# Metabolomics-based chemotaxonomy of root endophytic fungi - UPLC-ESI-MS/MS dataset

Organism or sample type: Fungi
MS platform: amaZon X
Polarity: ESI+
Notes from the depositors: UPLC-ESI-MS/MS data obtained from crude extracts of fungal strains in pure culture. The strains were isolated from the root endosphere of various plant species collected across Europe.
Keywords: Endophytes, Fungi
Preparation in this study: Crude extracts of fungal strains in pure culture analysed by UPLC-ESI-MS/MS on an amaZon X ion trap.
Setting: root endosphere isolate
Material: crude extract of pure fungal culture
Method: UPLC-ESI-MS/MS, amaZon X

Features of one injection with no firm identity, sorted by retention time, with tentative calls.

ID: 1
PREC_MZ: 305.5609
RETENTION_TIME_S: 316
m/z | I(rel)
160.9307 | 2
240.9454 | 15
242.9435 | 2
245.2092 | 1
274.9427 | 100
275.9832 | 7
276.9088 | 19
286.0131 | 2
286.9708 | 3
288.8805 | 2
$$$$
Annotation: Reads as inorganic or metal-containing ion. (p = 0.65)

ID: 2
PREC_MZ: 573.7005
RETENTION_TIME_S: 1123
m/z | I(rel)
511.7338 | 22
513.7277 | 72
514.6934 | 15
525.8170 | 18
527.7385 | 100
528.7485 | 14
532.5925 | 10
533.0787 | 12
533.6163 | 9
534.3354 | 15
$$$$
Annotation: Reads as inorganic or metal-containing ion. (p = 0.65)

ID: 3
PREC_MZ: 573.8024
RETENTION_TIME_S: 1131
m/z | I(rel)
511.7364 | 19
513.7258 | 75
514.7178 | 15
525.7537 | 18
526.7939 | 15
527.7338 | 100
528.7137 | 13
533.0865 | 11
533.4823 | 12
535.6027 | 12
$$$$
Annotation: Reads as inorganic or metal-containing ion. (p = 0.65)

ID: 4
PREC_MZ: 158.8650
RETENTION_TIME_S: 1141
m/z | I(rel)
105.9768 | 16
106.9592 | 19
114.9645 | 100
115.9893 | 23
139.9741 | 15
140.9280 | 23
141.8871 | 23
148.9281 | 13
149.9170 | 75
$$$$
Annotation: Reads as inorganic or metal-containing ion. (p = 0.65)
